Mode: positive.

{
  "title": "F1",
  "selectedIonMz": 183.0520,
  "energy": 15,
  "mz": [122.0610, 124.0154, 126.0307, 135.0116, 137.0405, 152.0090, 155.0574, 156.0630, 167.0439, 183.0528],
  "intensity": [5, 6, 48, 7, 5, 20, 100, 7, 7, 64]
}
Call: C6H7N4O3+; most likely C6H6N4O3 as [M+H]+. No structure assigned. This scan alone may not settle the call. Estimated probability 0.93. Elutes at 96 s.
Chance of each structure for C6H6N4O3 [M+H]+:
  0.44 1-methyluric acid, Cn1c(=O)[nH]c2[nH]c(=O)[nH]c2c1=O
  0.11 CN1C(=O)NC(=N)C(=NC=O)C1=O
  0.05 2-methoxy-7,9-dihydro-1H-purine-6,8-dione, COc1nc2[nH]c(=O)[nH]c2c(=O)[nH]1
  0.40 something else
Annotated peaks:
  126.0307: C4H4N3O2+ (loss of C2H3NO)
  155.0574: C5H7N4O2+ (loss of CO)
  183.0528: precursor

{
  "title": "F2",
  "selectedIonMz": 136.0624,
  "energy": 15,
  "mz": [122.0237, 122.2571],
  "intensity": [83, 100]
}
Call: Ion formula C5H6N5+; adduct and structure open. May be an in-source fragment. Much of the strong signal is not assigned to this ion. Elutes at 97 s.

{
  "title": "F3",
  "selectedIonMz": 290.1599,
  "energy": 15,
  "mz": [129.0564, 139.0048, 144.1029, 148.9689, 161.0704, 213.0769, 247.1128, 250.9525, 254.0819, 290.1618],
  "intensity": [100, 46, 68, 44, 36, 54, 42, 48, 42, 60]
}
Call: Best ion formula, uncertain: C13H24NO6+. This scan alone may not settle the call. Much of the strong signal is not assigned to this ion. Elutes at 98 s.

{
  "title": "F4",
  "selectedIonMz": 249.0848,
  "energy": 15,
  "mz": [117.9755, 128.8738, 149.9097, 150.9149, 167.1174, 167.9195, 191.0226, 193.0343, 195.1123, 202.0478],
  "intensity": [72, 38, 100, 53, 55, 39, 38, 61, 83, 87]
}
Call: Best ion formula, uncertain: C10H14N2NaO4+. This ion alone may not settle the call. Much of the strong signal is not assigned to this ion. Elutes at 101 s.

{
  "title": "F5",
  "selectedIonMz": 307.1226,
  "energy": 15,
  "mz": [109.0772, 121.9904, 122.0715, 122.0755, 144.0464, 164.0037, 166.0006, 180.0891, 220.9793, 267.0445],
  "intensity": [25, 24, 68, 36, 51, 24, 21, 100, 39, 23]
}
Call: Ranked ion formulas (unconfirmed): C14H19N4O2S+ (score 0.14, explains 52%). Small ions: 109.0772 C6H9N2+. Elutes at 101 s.

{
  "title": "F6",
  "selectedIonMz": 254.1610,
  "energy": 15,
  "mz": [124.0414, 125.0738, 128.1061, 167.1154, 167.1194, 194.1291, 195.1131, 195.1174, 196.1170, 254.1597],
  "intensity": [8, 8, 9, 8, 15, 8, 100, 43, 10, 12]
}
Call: Tentatively Verpacamide A, NC(N)=NCCCC1NC(=O)C2CCCN2C1=O or a related isomer (C11H19N5O2, [M+H]+). This scan alone may not settle the call. Estimated probability 0.62. Elutes at 102 s.
Chance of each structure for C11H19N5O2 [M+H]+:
  0.62 Verpacamide A, NC(N)=NCCCC1NC(=O)C2CCCN2C1=O
  0.38 something else
Annotated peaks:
  167.1194: C9H15N2O+ (loss of C2H5N3O)
  194.1291: C10H16N3O+ (loss of CH4N2O)
  195.1131: C10H15N2O2+ (loss of CH5N3)
  254.1597: precursor

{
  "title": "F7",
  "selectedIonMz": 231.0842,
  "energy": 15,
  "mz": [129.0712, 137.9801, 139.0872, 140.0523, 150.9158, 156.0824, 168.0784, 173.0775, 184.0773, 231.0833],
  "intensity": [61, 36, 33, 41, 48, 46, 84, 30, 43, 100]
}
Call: Small ions: 129.0712 C10H9+. Elutes at 104 s.

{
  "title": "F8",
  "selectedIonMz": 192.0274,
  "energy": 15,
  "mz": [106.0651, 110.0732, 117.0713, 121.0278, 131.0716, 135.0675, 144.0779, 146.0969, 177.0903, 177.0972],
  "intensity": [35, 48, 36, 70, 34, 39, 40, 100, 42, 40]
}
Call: No annotation. Elutes at 106 s.

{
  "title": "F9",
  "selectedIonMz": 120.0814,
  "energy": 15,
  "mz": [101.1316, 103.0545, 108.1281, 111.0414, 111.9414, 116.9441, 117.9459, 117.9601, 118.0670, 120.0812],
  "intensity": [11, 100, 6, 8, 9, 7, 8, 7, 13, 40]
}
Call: Best ion formula, uncertain: C8H10N+. Estimated probability 0.75. Elutes at 108 s.
Annotated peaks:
  103.0545: C8H7+ (loss of NH3)
  120.0812: precursor

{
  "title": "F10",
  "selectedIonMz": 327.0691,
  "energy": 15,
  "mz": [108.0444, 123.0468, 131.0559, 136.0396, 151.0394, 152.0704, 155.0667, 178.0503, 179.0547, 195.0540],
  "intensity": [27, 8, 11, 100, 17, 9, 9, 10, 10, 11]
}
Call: Ranked ion formulas (unconfirmed): C14H14F2N2O3P+ (score 0.53, explains 100%). Top candidate: [M+H]+ of C14H13F2N2O3P. Elutes at 108 s.

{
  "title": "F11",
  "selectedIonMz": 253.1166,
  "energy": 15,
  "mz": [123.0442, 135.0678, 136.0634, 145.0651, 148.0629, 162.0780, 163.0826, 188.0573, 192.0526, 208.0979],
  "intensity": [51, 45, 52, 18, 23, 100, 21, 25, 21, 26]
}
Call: Best ion formula, uncertain: C12H17N2O4+. This spectrum alone may not be enough to confirm it. Estimated probability 0.53. Elutes at 109 s.
Chance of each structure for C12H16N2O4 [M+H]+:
  0.16 Ser-phe, NC(CO)C(=O)NC(Cc1ccccc1)C(=O)O
  0.84 something else
Annotated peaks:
  123.0442: C7H7O2+ (loss of C5H10N2O2)
  145.0651: C10H9O+ (loss of C2H8N2O3)
  208.0979: C11H14NO3+ (loss of CH3NO)

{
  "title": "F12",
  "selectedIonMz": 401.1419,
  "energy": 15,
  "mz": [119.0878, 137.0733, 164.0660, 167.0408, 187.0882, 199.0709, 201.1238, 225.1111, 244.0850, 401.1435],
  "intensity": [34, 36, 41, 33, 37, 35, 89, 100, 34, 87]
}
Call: Losses from the precursor: C6H8O6 to 225.1111. Elutes at 109 s.

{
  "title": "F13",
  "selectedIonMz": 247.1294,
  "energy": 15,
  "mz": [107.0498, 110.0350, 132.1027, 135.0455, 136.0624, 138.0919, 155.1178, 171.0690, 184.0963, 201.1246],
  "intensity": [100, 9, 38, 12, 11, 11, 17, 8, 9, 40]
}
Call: Best ion formula, uncertain: C10H19N2O5+. This scan alone may not settle the call. Estimated probability 0.68. Elutes at 111 s.
Annotated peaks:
  107.0498: C7H7O+ (loss of C3H12N2O4)
  132.1027: C6H14NO2+ (loss of C4H5NO3)
  135.0455: C8H7O2+ (loss of C2H12N2O3)
  138.0919: C8H12NO+ (loss of C2H7NO4)
  155.1178: C8H15N2O+ (loss of C2H4O4)
  184.0963: C9H14NO3+ (loss of CH5NO2)
  201.1246: C9H17N2O3+ (loss of CH2O2)

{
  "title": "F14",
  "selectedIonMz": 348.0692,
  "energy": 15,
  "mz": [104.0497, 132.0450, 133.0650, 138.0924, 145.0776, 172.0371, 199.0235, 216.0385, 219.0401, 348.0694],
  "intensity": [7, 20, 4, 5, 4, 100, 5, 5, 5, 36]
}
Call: C14H15NNaO8+; most likely C14H15NO8 as [M+Na]+. No structure assigned. Class: Organooxygen compounds. This scan alone may not settle the call. Estimated probability 0.72. Elutes at 112 s.
Annotated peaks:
  104.0497: C7H6N+
  132.0450: C8H6NO+
  133.0650: C9H9O+
  138.0924: C8H12NO+
  172.0371: C8H7NNaO2+ (loss of C6H8O6)
  199.0235: C8H7O6+ (loss of C6H8NNaO2)
  348.0694: precursor

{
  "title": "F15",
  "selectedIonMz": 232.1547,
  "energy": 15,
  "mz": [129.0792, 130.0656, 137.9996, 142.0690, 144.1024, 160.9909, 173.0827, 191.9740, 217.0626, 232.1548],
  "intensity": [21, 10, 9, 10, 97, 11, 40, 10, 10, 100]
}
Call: Best ion formula, uncertain: C11H22NO4+. Estimated probability 0.78. Elutes at 114 s.
Annotated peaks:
  130.0656: C9H8N+ (loss of C2H14O4)
  144.1024: C7H14NO2+ (loss of C4H8O2)
  232.1548: precursor

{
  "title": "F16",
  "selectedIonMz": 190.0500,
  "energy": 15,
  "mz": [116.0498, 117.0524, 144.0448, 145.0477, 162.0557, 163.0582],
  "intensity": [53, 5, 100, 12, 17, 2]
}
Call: Likely Kynurenic acid, O=C(O)c1cc(=O)c2ccccc2[nH]1 (C10H7NO3, [M+H]+). Class: Quinolines and derivatives. Estimated probability 0.89. Elutes at 121 s.
Chance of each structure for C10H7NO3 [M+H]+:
  0.89 Kynurenic acid, O=C(O)c1cc(=O)c2ccccc2[nH]1
  0.11 something else
Annotated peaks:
  116.0498: C8H6N+ (loss of C2H2O3)
  144.0448: C9H6NO+ (loss of CH2O2)
  162.0557: C9H8NO2+ (loss of CO)

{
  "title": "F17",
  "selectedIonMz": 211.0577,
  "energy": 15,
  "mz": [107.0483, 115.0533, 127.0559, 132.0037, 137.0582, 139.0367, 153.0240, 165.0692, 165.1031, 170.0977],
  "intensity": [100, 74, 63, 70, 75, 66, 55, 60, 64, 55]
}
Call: Losses from the precursor: C2H2O3 to 137.0582. Elutes at 122 s.

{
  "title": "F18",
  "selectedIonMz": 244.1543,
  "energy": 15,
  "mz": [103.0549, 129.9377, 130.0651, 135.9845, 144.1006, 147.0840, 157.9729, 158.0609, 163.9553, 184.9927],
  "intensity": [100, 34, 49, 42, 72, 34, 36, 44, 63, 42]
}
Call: Best ion formula, uncertain: C12H22NO4+. This scan alone may not settle the call. Much of the strong signal is not assigned to this ion. Elutes at 123 s.

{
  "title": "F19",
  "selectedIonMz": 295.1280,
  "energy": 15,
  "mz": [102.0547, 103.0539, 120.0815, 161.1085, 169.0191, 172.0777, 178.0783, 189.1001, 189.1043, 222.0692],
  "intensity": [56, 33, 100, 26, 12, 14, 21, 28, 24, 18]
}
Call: C14H19N2O5+; most likely C14H18N2O5 as [M+H]+. No structure assigned. Class: Carboxylic acids and derivatives. This scan alone may not settle the call. Estimated probability 0.91. Elutes at 126 s.
Annotated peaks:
  102.0547: C4H8NO2+ (loss of C10H11NO3)
  103.0539: C8H7+ (loss of C6H12N2O5)
  120.0815: C8H10N+ (loss of C6H9NO5)
  161.1085: C10H13N2+ (loss of C4H6O5)

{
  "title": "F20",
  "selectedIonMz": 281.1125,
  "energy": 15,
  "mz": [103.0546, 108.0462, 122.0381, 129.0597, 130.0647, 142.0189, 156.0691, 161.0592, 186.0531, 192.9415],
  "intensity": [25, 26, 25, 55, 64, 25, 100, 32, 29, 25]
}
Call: Best ion formula, uncertain: C13H17N2O5+. This scan alone may not settle the call. Elutes at 127 s.

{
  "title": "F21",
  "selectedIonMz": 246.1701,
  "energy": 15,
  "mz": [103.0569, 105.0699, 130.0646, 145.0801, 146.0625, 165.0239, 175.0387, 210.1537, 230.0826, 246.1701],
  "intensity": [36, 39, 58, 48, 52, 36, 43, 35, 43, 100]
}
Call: Best ion formula, uncertain: C12H24NO4+. This scan alone may not settle the call. Much of the strong signal is not assigned to this ion. Elutes at 129 s.

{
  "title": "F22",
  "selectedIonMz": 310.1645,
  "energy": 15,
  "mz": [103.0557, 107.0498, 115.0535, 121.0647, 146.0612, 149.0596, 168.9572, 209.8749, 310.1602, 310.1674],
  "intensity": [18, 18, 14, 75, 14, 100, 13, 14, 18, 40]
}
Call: Best ion formula, uncertain: C16H24NO5+. Estimated probability 0.60. Elutes at 129 s.
Annotated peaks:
  103.0557: C8H7+
  107.0498: C7H7O+
  115.0535: C9H7+ (loss of C7H17NO5)
  121.0647: C8H9O+ (loss of C8H15NO4)
  146.0612: C9H8NO+ (loss of C7H16O4)
  149.0596: C9H9O2+ (loss of C7H15NO3)
  310.1674: precursor

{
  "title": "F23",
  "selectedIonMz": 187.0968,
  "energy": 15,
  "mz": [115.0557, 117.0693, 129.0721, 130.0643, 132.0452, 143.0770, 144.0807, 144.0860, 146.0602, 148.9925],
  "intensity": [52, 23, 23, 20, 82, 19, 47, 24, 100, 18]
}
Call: Best ion formula, uncertain: C9H15O4+. May be an in-source fragment. Much of the strong signal is not assigned to this ion. Elutes at 130 s.

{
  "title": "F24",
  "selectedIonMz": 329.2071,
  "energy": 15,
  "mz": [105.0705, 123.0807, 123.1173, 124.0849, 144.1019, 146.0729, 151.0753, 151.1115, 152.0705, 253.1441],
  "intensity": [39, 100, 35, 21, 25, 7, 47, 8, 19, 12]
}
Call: Best ion formula, uncertain: C16H29N2O5+. This scan alone may not settle the call. Estimated probability 0.72. Elutes at 131 s.
Chance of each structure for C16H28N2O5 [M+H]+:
  0.13 C[N+](C)(C)CC(CC(=O)[O-])OC(=O)CCC(=O)N1CCCCC1 (in silico)
  0.87 something else
Annotated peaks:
  105.0705: C8H9+
  123.0807: C8H11O+
  123.1173: C9H15+
  144.1019: C7H14NO2+ (loss of C9H15NO3)
  151.0753: C9H11O2+ (loss of C7H18N2O3)
  151.1115: C10H15O+ (loss of C6H14N2O4)
  152.0705: C8H10NO2+ (loss of C8H19NO3)
  253.1441: C14H21O4+ (loss of C2H8N2O)

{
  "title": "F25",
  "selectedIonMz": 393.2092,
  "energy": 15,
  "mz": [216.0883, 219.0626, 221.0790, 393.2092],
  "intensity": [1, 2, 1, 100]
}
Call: Best ion formula, uncertain: C16H34NaO9+. This ion alone may not settle the call. Elutes at 132 s.

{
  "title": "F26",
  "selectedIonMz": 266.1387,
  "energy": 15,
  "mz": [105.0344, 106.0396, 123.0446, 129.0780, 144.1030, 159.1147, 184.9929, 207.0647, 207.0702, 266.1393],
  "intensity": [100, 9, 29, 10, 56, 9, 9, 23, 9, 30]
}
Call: Best ion formula, uncertain: C14H20NO4+. Estimated probability 0.77. Elutes at 132 s.
Annotated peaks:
  105.0344: C7H5O+ (loss of C7H15NO3)
  123.0446: C7H7O2+ (loss of C7H13NO2)
  144.1030: C7H14NO2+ (loss of C7H6O2)
  207.0647: C11H11O4+ (loss of C3H9N)
  266.1393: precursor

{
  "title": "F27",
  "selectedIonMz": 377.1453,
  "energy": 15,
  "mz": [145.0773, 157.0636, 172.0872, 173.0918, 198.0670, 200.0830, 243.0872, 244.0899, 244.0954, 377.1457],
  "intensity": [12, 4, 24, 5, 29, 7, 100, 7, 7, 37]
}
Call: Likely Riboflavin, Cc1cc2nc3c(=O)[nH]c(=O)nc-3n(CC(O)C(O)C(O)CO)c2cc1C (C17H20N4O6, [M+H]+). Class: Pteridines and derivatives. Estimated probability 0.87. Elutes at 133 s.
Chance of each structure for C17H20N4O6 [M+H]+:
  0.87 Riboflavin, Cc1cc2nc3c(=O)[nH]c(=O)nc-3n(CC(O)C(O)C(O)CO)c2cc1C
  0.13 something else
Annotated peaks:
  145.0773: C9H9N2+
  172.0872: C10H10N3+
  198.0670: C11H8N3O+ (loss of C6H13NO5)
  200.0830: C11H10N3O+ (loss of C6H11NO5)
  377.1457: precursor

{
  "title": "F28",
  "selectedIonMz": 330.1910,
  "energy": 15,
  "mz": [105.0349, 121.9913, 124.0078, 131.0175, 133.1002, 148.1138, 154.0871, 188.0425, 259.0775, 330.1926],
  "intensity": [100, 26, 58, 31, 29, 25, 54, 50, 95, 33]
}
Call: Ion formula C16H28NO6+; adduct and structure open. This scan alone may not settle the call. Much of the strong signal is not assigned to this ion. Elutes at 135 s.

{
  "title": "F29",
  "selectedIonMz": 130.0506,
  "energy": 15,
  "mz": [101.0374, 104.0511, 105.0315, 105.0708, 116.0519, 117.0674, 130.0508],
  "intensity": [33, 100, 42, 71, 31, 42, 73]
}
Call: Best ion formula, uncertain: C5H8NO3+. This scan alone may not settle the call. Much of the strong signal is not assigned to this ion. Elutes at 137 s.

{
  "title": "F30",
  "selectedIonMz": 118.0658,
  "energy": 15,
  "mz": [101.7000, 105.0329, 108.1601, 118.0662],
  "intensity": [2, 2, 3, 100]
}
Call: Ion formula C8H8N+; adduct and structure open. This ion alone may not settle the call. Elutes at 138 s.

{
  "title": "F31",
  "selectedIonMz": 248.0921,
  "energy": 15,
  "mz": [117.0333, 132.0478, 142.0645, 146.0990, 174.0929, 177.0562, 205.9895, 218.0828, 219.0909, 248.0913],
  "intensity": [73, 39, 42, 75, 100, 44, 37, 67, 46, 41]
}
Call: Best ion formula, uncertain: C13H14NO4+. This scan alone may not settle the call. Elutes at 139 s.

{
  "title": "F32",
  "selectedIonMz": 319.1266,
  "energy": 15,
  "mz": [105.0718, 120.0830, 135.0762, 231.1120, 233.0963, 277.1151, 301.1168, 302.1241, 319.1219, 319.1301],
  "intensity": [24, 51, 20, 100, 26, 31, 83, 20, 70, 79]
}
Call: C14H20N2NaO5+; most likely C14H20N2O5 as [M+Na]+. No structure assigned. This scan alone may not settle the call. Estimated probability 0.89. Elutes at 140 s.
Chance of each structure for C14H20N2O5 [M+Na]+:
  0.18 CC(=O)NC(CCCCn1c(C=O)ccc1CO)C(=O)O (in silico)
  0.06 CC=CC1CC(C(=O)O)N2C(=O)CC(O)C(NC(C)=O)C12
  0.76 something else
Annotated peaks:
  135.0762: C4H11N2O3+ (loss of C10H9NaO2)
  277.1151: C12H18N2NaO4+ (loss of C2H2O)
  301.1168: C14H18N2NaO4+ (loss of H2O)
  319.1301: precursor

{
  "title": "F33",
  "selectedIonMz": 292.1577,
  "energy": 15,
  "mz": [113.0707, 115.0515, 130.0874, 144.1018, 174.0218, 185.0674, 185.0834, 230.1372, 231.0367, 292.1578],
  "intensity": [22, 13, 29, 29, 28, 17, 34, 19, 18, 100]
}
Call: Small ions: 130.0874 C6H12NO2+. Elutes at 142 s.

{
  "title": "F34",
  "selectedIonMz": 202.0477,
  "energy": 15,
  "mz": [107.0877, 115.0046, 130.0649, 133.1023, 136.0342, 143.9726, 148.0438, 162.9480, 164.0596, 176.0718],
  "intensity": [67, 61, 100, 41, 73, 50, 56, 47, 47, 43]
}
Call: Best ion formula, uncertain: C9H9NNaO3+. This ion alone may not settle the call. Much of the strong signal is not assigned to this ion. Elutes at 143 s.

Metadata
MS platform: Waters SYNAPT G2-S
